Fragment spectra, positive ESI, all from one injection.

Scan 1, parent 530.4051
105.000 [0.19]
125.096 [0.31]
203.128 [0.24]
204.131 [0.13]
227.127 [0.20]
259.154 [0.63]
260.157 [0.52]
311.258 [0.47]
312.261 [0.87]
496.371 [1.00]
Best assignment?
The ion is C29H56NO7+. This scan alone may not settle the call. It comes off at 11.8 min.

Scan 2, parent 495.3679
69.070 [0.20] = C5H9+
81.069 [0.40] = C6H9+
83.085 [0.39] = C6H11+
95.085 [0.37] = C7H11+
97.101 [0.77] = C7H13+
107.085 [0.31] = C8H11+
125.096 [1.00] = C8H13O+
126.099 [0.41]
203.127 [0.55] = C10H19O4+
204.131 [0.25]
Which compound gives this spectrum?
Ion C29H51O6+, likely [M+H]+ of C29H50O6; structure open. Estimated probability 0.75. It comes off at 11.8 min.

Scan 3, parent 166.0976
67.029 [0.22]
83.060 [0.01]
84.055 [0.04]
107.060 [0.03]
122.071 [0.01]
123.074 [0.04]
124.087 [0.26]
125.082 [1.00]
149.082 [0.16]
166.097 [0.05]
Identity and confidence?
Ion formula probably C8H12N3O+. The call may need more than this one scan. Much of the strong signal is not assigned to this ion. It comes off at 12.0 min.

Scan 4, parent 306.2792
69.070 [0.60] = C5H9+
81.070 [0.76] = C6H9+
95.085 [0.43] = C7H11+
107.085 [0.51] = C8H11+
110.060 [1.00] = C6H8NO+
111.063 [0.50]
124.075 [0.77] = C7H10NO+
133.101 [0.41] = C10H13+
151.111 [0.53] = C10H15O+
275.200 [0.45]
Identity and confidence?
Ion C20H36NO+, likely [M+H]+ of C20H35NO; structure open. Estimated probability 0.72. It comes off at 11.7 min.

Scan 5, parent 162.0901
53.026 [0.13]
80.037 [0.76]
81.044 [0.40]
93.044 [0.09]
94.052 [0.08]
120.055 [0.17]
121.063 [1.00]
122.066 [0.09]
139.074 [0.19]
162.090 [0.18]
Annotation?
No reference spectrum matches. Formula: undetermined. Small ions: 120.055 C6H6N3+, 93.044 C5H5N2+. It comes off at 11.7 min.

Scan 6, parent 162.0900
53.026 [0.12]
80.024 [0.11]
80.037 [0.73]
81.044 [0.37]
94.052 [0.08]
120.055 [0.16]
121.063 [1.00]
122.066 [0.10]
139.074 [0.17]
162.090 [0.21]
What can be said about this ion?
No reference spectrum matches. Formula: undetermined. Small ions: 120.055 C6H6N3+. It comes off at 12.0 min.

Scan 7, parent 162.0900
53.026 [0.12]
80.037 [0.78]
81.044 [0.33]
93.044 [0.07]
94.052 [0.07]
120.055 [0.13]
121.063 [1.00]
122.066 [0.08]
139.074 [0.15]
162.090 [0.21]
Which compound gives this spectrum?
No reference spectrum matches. Formula: undetermined. Small ions: 120.055 C6H6N3+, 93.044 C5H5N2+. It comes off at 12.1 min.

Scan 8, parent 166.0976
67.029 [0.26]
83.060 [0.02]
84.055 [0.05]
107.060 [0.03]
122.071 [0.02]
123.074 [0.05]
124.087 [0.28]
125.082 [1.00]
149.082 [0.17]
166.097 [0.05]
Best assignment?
Ion formula probably C8H12N3O+. The call may need more than this one scan. Much of the strong signal is not assigned to this ion. It comes off at 12.1 min.

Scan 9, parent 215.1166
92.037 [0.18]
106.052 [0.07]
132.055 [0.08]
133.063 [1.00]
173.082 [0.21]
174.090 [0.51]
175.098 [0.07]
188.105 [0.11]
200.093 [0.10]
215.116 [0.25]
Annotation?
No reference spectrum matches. Formula: undetermined. Precursor loses HCN to 188.105. Small ions: 173.082 C9H9N4+. It comes off at 11.9 min.

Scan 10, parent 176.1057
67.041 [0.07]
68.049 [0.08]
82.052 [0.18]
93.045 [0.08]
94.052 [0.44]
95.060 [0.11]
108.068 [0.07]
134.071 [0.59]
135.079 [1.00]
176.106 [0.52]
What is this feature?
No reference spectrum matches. Formula: undetermined. Small ions: 134.071 C7H8N3+, 68.049 C4H6N+. It comes off at 12.0 min.

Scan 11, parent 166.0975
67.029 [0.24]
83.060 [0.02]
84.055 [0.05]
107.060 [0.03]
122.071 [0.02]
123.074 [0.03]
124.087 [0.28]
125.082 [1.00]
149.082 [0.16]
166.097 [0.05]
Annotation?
Ion formula probably C8H12N3O+. The call may need more than this one scan. Much of the strong signal is not assigned to this ion. It comes off at 11.8 min.

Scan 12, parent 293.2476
67.054 [0.73] = C5H7+
69.070 [0.12] = C5H9+
81.070 [1.00] = C6H9+
93.070 [0.12] = C7H9+
95.085 [0.85] = C7H11+
109.101 [0.57] = C8H13+
121.101 [0.13] = C9H13+
123.117 [0.41] = C9H15+
137.132 [0.17] = C10H17+
293.247 [0.39] = precursor
Which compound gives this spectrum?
A weak lead: FA 18:3 methyl ester, C19H32O2, [M+H]+. Estimated probability 0.84. It comes off at 11.7 min.

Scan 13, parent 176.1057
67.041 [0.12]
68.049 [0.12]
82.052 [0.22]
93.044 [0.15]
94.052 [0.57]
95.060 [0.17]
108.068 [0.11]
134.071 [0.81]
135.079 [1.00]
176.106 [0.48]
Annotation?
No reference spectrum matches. Formula: undetermined. Small ions: 134.071 C7H8N3+, 68.049 C4H6N+. It comes off at 11.8 min.

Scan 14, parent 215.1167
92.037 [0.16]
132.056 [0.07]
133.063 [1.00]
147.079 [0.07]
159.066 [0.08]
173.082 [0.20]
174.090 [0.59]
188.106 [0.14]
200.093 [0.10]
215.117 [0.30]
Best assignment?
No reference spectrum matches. Formula: undetermined. Precursor loses HCN to 188.106. Small ions: 173.082 C9H9N4+, 159.066 C8H7N4+. It comes off at 12.1 min.

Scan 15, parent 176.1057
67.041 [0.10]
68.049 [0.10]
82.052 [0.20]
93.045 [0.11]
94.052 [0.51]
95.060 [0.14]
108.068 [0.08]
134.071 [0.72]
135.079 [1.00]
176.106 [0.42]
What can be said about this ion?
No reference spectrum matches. Formula: undetermined. Small ions: 134.071 C7H8N3+, 68.049 C4H6N+. It comes off at 11.6 min.

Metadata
MS platform: Orbitrap Fusion Lumos
Method: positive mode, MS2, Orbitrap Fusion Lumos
Material: algal extract
Study: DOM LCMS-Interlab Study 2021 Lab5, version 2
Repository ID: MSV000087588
